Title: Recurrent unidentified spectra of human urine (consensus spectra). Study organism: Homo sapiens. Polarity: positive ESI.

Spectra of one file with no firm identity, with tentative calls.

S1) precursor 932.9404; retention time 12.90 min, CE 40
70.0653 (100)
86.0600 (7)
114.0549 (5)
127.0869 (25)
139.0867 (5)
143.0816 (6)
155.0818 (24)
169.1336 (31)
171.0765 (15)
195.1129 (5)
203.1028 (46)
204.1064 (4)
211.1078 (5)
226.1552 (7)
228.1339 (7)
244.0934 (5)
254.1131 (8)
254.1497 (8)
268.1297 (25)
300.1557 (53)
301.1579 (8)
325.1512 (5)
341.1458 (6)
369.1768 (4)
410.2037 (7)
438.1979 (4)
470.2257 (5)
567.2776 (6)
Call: Small ions: 171.0765 C7H11N2O3+, 169.1336 C9H17N2O+, 155.0818 C7H11N2O2+, 143.0816 C6H11N2O2+, 139.0867 C7H11N2O+, 127.0869 C6H11N2O+, 114.0549 C5H8NO2+, 86.0600 C4H8NO+, 70.0653 C4H8N+. Often a marker: 70.0653 (proline immonium); isomers are possible.

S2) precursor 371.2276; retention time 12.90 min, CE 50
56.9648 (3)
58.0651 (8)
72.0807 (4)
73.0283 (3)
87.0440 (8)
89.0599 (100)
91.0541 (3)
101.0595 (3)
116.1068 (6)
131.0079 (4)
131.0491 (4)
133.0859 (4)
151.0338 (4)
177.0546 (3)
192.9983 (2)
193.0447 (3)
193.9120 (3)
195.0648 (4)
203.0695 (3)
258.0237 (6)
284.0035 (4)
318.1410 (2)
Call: [M+H]+ of C16H34O9, probably Octaethylene glycol, OCCOCCOCCOCCOCCOCCOCCOCCO. (p = 0.74).
Chance of each structure for C16H34O9 [M+H]+: Octaethylene glycol, OCCOCCOCCOCCOCCOCCOCCOCCO, p=74%; something else, p=26%
Annotated peaks: m/z 195.0648 C10H11O4+; m/z 133.0859 C6H13O3+ from *CCOCCOCCO; m/z 131.0491 C9H7O+; m/z 89.0599 C4H9O2+ from *CCOCCO; m/z 87.0440 C4H7O2+

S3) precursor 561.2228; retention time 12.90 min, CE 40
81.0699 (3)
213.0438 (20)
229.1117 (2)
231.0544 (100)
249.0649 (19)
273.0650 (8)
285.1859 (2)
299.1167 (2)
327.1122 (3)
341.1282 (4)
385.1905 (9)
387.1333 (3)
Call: Formula candidates: C23H37N4O10S+, score 0.12.

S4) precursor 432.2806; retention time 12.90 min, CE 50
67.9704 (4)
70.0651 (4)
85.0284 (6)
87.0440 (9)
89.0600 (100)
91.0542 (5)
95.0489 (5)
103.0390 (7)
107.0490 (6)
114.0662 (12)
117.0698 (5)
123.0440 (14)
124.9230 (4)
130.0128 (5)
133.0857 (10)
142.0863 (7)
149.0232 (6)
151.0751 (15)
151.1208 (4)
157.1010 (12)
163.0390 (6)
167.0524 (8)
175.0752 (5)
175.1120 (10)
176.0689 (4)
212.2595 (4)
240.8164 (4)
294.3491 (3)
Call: [M+NH4]+ of C18H38O10, probably Nonaethylene glycol, OCCOCCOCCOCCOCCOCCOCCOCCOCCO. Likely class: Organooxygen compounds. A better scan would help confirm this. (p = 0.86).
Chance of each structure for C18H38O10 [M+NH4]+: Nonaethylene glycol, OCCOCCOCCOCCOCCOCCOCCOCCOCCO, p=86%; something else, p=14%
Annotated peaks: m/z 175.1120 C12H15O+; m/z 175.0752 C11H11O2+; m/z 163.0390 C9H7O3+; m/z 157.1010 C12H13+; m/z 151.0751 C9H11O2+; m/z 149.0232 C8H5O3+; m/z 133.0857 C6H13O3+ from *CCOCCOCCO; m/z 123.0440 C7H7O2+; m/z 117.0698 C9H9+; m/z 107.0490 C7H7O+; m/z 103.0390 C4H7O3+; m/z 95.0489 C6H7O+; m/z 91.0542 C7H7+; m/z 89.0600 C4H9O2+ from *CCOCCO; m/z 87.0440 C4H7O2+; m/z 85.0284 C4H5O2+

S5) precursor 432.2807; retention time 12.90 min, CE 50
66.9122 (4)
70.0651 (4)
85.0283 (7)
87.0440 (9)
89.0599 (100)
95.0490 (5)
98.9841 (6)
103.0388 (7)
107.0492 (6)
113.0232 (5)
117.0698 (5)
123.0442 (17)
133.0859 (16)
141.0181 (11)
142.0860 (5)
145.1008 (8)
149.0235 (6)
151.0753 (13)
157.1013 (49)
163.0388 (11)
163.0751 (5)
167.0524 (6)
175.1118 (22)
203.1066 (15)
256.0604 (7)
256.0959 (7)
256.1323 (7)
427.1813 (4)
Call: [M+NH4]+ of C18H38O10, probably Nonaethylene glycol, OCCOCCOCCOCCOCCOCCOCCOCCOCCO. A better scan would help confirm this. (p = 0.86).
Chance of each structure for C18H38O10 [M+NH4]+: Nonaethylene glycol, OCCOCCOCCOCCOCCOCCOCCOCCOCCO, p=86%; something else, p=14%
Annotated peaks: m/z 203.1066 C13H15O2+; m/z 175.1118 C12H15O+; m/z 163.0751 C10H11O2+; m/z 163.0388 C9H7O3+; m/z 157.1013 C12H13+; m/z 151.0753 C9H11O2+; m/z 149.0235 C8H5O3+; m/z 145.1008 C11H13+; m/z 141.0181 C6H5O4+; m/z 133.0859 C6H13O3+ from *CCOCCOCCO; m/z 123.0442 C7H7O2+; m/z 117.0698 C9H9+; m/z 113.0232 C5H5O3+; m/z 107.0492 C7H7O+; m/z 103.0388 C4H7O3+; m/z 95.0490 C6H7O+; m/z 89.0599 C4H9O2+ from *CCOCCO; m/z 87.0440 C4H7O2+; m/z 85.0283 C4H5O2+

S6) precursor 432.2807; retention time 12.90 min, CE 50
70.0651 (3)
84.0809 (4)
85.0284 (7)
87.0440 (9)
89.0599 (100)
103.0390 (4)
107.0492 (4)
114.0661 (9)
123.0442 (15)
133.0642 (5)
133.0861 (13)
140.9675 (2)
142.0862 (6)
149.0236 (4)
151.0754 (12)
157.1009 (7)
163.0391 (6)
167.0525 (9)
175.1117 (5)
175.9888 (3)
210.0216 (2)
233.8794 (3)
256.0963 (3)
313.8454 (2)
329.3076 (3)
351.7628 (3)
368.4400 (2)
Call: [M+NH4]+ of C18H38O10, probably Nonaethylene glycol, OCCOCCOCCOCCOCCOCCOCCOCCOCCO. A better scan would help confirm this. (p = 0.86).
Chance of each structure for C18H38O10 [M+NH4]+: Nonaethylene glycol, OCCOCCOCCOCCOCCOCCOCCOCCOCCO, p=86%; something else, p=14%
Annotated peaks: m/z 175.1117 C12H15O+; m/z 163.0391 C9H7O3+; m/z 157.1009 C12H13+; m/z 151.0754 C9H11O2+; m/z 133.0861 C6H13O3+ from *CCOCCOCCO; m/z 133.0642 C9H9O+; m/z 123.0442 C7H7O2+; m/z 107.0492 C7H7O+; m/z 89.0599 C4H9O2+ from *CCOCCO; m/z 87.0440 C4H7O2+; m/z 85.0284 C4H5O2+

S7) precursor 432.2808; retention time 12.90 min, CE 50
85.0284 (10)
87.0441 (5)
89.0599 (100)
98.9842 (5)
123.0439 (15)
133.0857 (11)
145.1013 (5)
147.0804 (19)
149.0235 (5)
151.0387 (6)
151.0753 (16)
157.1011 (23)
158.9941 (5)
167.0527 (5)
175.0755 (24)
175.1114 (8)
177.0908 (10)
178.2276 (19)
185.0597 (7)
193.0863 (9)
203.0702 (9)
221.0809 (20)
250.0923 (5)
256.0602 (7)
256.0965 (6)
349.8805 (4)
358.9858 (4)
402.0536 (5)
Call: [M+NH4]+ of C18H38O10, probably Nonaethylene glycol, OCCOCCOCCOCCOCCOCCOCCOCCOCCO. Likely class: Organooxygen compounds. A better scan would help confirm this. (p = 0.86).
Chance of each structure for C18H38O10 [M+NH4]+: Nonaethylene glycol, OCCOCCOCCOCCOCCOCCOCCOCCOCCO, p=86%; something else, p=14%
Annotated peaks: m/z 221.0809 C12H13O4+; m/z 203.0702 C12H11O3+; m/z 193.0863 C11H13O3+; m/z 185.0597 C12H9O2+; m/z 177.0908 C11H13O2+; m/z 175.1114 C12H15O+; m/z 175.0755 C11H11O2+; m/z 157.1011 C12H13+; m/z 151.0753 C9H11O2+; m/z 151.0387 C8H7O3+; m/z 149.0235 C8H5O3+; m/z 147.0804 C10H11O+; m/z 145.1013 C11H13+; m/z 133.0857 C6H13O3+ from *CCOCCOCCO; m/z 123.0439 C7H7O2+; m/z 89.0599 C4H9O2+ from *CCOCCO; m/z 87.0441 C4H7O2+; m/z 85.0284 C4H5O2+

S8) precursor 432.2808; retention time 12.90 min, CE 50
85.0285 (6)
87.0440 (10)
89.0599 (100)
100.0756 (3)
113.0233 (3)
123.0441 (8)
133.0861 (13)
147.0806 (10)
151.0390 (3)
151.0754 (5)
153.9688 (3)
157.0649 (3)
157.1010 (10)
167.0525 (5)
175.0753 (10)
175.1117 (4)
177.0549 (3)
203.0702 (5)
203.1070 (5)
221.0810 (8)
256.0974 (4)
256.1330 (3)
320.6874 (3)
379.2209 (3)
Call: Tentative composition C18H42NO10+. (p = 0.89).
Annotated peaks: m/z 221.0810 C12H13O4+; m/z 203.1070 C13H15O2+; m/z 203.0702 C12H11O3+; m/z 175.1117 C12H15O+; m/z 175.0753 C11H11O2+; m/z 157.1010 C12H13+; m/z 151.0754 C9H11O2+; m/z 147.0806 C10H11O+; m/z 133.0861 C6H13O3+; m/z 123.0441 C7H7O2+; m/z 89.0599 C4H9O2+; m/z 87.0440 C4H7O2+; m/z 85.0285 C4H5O2+

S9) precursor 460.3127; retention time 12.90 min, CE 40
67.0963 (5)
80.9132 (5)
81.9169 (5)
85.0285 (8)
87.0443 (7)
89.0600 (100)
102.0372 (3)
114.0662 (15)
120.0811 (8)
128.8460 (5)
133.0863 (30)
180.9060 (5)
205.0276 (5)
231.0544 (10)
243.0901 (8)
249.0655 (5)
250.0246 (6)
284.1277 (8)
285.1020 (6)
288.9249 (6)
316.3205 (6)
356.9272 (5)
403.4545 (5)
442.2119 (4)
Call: Small ions: 133.0863 C6H13O3+, 120.0811 C8H10N+, 114.0662 C4H8N3O+, 89.0600 C4H9O2+, 87.0443 C4H7O2+, 85.0285 C4H5O2+. Often a marker: 133.0863 (polyethylene glycol unit), 89.0600 (polyethylene glycol unit); isomers are possible.

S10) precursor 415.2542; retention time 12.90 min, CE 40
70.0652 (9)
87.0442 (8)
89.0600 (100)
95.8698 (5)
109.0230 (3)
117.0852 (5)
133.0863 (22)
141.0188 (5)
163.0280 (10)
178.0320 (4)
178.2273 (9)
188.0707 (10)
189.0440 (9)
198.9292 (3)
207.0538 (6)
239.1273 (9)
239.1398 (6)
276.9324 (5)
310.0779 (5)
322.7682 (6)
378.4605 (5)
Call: [M+H]+ of C18H38O10, probably Nonaethylene glycol, OCCOCCOCCOCCOCCOCCOCCOCCOCCO. A better scan would help confirm this. (p = 0.78).
Chance of each structure for C18H38O10 [M+H]+: Nonaethylene glycol, OCCOCCOCCOCCOCCOCCOCCOCCOCCO, p=78%; something else, p=22%
Annotated peaks: m/z 141.0188 C6H5O4+; m/z 133.0863 C6H13O3+ from *CCOCCOCCO; m/z 89.0600 C4H9O2+ from *CCOCCO; m/z 87.0442 C4H7O2+

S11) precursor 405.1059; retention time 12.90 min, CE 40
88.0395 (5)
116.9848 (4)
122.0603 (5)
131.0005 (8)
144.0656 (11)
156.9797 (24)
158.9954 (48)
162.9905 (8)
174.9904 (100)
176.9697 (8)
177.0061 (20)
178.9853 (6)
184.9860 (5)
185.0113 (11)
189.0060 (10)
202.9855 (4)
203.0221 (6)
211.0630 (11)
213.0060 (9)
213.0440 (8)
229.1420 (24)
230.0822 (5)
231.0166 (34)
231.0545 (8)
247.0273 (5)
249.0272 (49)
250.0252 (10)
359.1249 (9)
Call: Small ions: 144.0656 C6H10NO3+, 122.0603 C7H8NO+.

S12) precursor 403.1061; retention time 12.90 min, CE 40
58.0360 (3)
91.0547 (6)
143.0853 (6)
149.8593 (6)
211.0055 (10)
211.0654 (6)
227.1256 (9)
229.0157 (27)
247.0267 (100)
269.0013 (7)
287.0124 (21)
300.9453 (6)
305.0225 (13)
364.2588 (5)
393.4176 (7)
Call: Small ions: 143.0853 C11H11+, 91.0547 C7H7+.

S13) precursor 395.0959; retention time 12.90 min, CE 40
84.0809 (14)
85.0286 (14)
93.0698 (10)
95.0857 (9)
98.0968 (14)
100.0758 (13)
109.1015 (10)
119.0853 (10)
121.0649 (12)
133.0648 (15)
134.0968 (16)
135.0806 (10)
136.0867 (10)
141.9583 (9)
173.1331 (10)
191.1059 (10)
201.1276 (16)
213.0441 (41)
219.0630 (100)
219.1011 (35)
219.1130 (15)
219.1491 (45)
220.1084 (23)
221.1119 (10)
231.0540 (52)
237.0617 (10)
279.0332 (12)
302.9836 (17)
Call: Formula candidates: C15H19N6O3S2+, score 0.28. Neutral losses: C6H8O6 to 219.0630. Small ions: 173.1331 C13H17+, 136.0867 C7H10N3+, 135.0806 C9H11O+, 134.0968 C9H12N+, 121.0649 C8H9O+, 119.0853 C9H11+, 109.1015 C8H13+, 100.0758 C5H10NO+, 98.0968 C6H12N+, 95.0857 C7H11+, 93.0698 C7H9+, 85.0286 C4H5O2+, 84.0809 C5H10N+.

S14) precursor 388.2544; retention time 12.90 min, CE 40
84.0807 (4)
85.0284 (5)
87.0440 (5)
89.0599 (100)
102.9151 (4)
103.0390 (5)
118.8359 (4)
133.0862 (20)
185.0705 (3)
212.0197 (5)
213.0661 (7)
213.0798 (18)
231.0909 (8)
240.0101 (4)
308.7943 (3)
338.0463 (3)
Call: [M+NH4]+ of C16H34O9, probably Octaethylene glycol, OCCOCCOCCOCCOCCOCCOCCOCCO. (p = 0.85).
Chance of each structure for C16H34O9 [M+NH4]+: Octaethylene glycol, OCCOCCOCCOCCOCCOCCOCCOCCO, p=85%; something else, p=15%
Annotated peaks: m/z 133.0862 C6H13O3+ from *CCOCCOCCO; m/z 103.0390 C4H7O3+; m/z 89.0599 C4H9O2+ from *CCOCCO; m/z 87.0440 C4H7O2+; m/z 85.0284 C4H5O2+

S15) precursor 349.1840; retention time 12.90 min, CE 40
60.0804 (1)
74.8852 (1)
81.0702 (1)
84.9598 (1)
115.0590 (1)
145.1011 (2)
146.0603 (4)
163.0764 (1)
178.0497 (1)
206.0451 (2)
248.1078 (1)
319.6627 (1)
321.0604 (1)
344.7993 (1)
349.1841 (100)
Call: Composition C14H30NaO8+; not identified further. Another ion of the same compound would help confirm this.

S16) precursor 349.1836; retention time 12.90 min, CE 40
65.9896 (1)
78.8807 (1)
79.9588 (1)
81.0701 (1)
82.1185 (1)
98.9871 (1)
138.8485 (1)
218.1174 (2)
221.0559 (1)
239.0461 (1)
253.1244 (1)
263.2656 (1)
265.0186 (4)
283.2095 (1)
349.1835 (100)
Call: Composition C14H30NaO8+; not identified further. Another ion of the same compound would help confirm this.

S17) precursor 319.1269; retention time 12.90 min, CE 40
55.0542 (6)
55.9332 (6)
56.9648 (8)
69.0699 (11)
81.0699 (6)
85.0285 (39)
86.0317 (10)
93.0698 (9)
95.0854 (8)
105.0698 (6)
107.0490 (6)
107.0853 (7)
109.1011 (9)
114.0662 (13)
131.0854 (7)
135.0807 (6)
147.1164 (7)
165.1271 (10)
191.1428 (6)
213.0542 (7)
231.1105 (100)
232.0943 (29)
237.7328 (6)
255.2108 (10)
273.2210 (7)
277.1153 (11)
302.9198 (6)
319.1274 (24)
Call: Ion C14H20N2NaO5+, likely [M+Na]+ of C14H20N2O5; structure open. (p = 0.82).
Annotated peaks: m/z 319.1274 precursor; m/z 232.0943 C11H15NNaO3+; m/z 231.1105 C11H16N2NaO2+; m/z 213.0542 C13H9O3+; m/z 191.1428 C13H19O+; m/z 165.1271 C11H17O+; m/z 147.1164 C11H15+; m/z 135.0807 C9H11O+; m/z 131.0854 C10H11+; m/z 109.1011 C8H13+; m/z 107.0853 C8H11+; m/z 107.0490 C7H7O+; m/z 105.0698 C8H9+; m/z 95.0854 C7H11+; m/z 93.0698 C7H9+; m/z 85.0285 C4H5O2+; m/z 81.0699 C6H9+; m/z 69.0699 C5H9+; m/z 55.0542 C4H7+

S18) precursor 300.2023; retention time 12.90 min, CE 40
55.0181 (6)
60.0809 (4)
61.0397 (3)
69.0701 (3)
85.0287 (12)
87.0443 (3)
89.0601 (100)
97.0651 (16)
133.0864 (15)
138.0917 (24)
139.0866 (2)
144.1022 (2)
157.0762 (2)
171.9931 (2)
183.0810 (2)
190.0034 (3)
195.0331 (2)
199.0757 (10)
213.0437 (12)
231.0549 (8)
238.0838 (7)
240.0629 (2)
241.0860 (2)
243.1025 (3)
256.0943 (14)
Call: Tentative composition C12H30NO7+. A better scan would help confirm this. (p = 0.88).
Annotated peaks: m/z 133.0864 C6H13O3+; m/z 97.0651 C6H9O+; m/z 89.0601 C4H9O2+; m/z 85.0287 C4H5O2+; m/z 55.0181 C3H3O+

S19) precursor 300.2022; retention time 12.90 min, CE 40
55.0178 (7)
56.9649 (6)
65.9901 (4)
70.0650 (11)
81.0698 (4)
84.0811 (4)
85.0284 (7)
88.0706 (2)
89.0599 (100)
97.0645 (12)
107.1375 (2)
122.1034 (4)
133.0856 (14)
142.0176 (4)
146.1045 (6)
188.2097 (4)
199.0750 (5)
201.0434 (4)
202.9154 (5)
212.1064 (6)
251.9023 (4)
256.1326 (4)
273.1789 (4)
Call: [M+NH4]+ of C12H26O7; best candidate, uncertain: Hexaethylene glycol, OCCOCCOCCOCCOCCOCCO. A better scan would help confirm this. (p = 0.52).
Chance of each structure for C12H26O7 [M+NH4]+: Hexaethylene glycol, OCCOCCOCCOCCOCCOCCO, p=52%; something else, p=48%
Annotated peaks: m/z 133.0856 C6H13O3+; m/z 97.0645 C6H9O+; m/z 89.0599 C4H9O2+; m/z 85.0284 C4H5O2+; m/z 55.0178 C3H3O+
